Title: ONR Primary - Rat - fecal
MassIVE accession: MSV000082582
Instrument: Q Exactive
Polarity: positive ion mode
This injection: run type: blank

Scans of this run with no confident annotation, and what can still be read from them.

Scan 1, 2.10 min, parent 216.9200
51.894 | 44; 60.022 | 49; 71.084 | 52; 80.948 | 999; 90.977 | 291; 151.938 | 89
Likely inorganic or metal-containing ion.

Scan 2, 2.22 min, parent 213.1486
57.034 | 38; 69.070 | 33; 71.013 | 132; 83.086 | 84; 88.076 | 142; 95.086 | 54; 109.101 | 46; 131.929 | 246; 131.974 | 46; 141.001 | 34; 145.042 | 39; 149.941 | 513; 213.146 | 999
No annotation.

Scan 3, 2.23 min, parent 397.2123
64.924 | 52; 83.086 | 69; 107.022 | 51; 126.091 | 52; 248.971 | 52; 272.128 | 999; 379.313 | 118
Ion formula probably C23H29N2O4+.
Annotated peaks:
- 272.128 = C16H18NO3+ (C7H11NO lost)
- 126.091 = C7H12NO+
- 83.086 = C6H11+

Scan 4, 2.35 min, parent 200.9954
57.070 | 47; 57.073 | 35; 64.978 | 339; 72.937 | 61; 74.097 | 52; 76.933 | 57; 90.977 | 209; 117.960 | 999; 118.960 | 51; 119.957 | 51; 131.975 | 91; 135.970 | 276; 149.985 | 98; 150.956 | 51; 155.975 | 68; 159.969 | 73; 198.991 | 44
Likely inorganic or metal-containing ion.

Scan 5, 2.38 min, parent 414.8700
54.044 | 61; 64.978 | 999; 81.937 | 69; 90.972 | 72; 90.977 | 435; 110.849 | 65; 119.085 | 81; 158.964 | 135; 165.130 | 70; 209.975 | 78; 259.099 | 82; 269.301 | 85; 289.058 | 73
Likely inorganic or metal-containing ion.

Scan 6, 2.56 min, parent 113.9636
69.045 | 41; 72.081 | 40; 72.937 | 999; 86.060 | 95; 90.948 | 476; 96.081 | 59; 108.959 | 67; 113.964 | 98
Probably not a sample metabolite as such: iron adduct ion, FeC2H4NO+.

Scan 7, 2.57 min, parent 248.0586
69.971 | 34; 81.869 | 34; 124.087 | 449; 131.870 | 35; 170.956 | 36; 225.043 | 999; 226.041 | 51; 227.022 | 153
Likely siloxane background ion.

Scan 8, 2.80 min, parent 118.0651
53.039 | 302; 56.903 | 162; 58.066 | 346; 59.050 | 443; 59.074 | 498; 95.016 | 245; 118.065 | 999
The ion is C8H8N+. A better scan would help confirm this.

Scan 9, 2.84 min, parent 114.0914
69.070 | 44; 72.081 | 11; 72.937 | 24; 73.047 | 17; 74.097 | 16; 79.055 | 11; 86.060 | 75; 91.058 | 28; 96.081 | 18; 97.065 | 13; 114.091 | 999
C6H12NO+; most likely C6H11NO as [M+H]+. No structure assigned.
Possible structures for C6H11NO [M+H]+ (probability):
- Caprolactam, OC1=NCCCCC1, p=0.38
- not listed, p=0.62
Annotated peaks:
- 114.091 = C6H12NO+ precursor
- 97.065 = C6H9O+ (NH3 lost)
- 96.081 = C6H10N+ (H2O lost)
- 86.060 = C4H8NO+ (C2H4 lost)
- 79.055 = C6H7+ (H2O + NH3 lost)
- 72.081 = C4H10N+ (C2H2O lost)
- 69.070 = C5H9+ (CH3NO lost)

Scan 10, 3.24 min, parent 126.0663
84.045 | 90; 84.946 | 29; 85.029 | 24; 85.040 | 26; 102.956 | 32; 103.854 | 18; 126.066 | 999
C5H8N3O+; most likely C5H7N3O as [M+H]+. No structure assigned. A better scan would help confirm this.
Possible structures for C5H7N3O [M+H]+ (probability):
- 2-amino-4-hydroxy-6-methylpyrimidine, Cc1cc(O)nc(N)n1, p=0.43
- not listed, p=0.57
Annotated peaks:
- 126.066 = C5H8N3O+ precursor
- 85.040 = C3H5N2O+ (C2H3N lost)
- 84.045 = C4H6NO+ (CH2N2 lost)

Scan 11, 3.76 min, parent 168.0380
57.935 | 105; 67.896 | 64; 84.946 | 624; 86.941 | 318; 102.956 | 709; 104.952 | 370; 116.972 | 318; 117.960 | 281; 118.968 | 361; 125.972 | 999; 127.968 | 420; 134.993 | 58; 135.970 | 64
Likely inorganic or metal-containing ion.

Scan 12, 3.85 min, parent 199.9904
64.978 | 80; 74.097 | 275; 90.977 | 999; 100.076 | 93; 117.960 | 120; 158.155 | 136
Likely inorganic or metal-containing ion.

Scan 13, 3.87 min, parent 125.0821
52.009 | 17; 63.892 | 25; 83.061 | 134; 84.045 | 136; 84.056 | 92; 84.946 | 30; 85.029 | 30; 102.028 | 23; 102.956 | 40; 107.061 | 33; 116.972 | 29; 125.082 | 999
Ion formula probably C5H9N4+.

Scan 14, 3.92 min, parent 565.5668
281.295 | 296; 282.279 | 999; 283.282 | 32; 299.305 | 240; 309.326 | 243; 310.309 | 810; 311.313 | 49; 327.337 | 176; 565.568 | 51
Tentatively N-[2-(hexadecanoylamino)ethyl]octadecanamide, CCCCCCCCCCCCCCCCCC(=O)NCCNC(=O)CCCCCCCCCCCCCCC or a related isomer (C36H72N2O2, [M+H]+). Likely class: Fatty Acyls.
Possible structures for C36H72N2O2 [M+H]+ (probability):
- N-[2-(hexadecanoylamino)ethyl]octadecanamide, CCCCCCCCCCCCCCCCCC(=O)NCCNC(=O)CCCCCCCCCCCCCCC, p=0.43
- not listed, p=0.57
Annotated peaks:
- 565.568 = C36H73N2O2+ precursor
- 327.337 = C20H43N2O+
- 310.309 = C20H40NO+
- 309.326 = C20H41N2+
- 299.305 = C18H39N2O+
- 282.279 = C18H36NO+
- 281.295 = C18H37N2+

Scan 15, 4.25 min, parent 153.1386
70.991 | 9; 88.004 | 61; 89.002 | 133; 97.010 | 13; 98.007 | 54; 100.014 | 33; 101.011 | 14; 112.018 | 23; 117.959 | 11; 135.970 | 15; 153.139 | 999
The ion is C9H17N2+. This ion alone may not settle the call.

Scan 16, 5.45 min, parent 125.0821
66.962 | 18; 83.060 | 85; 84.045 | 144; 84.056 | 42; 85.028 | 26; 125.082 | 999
C5H9N4+; most likely C5H8N4 as [M+H]+. No structure assigned.
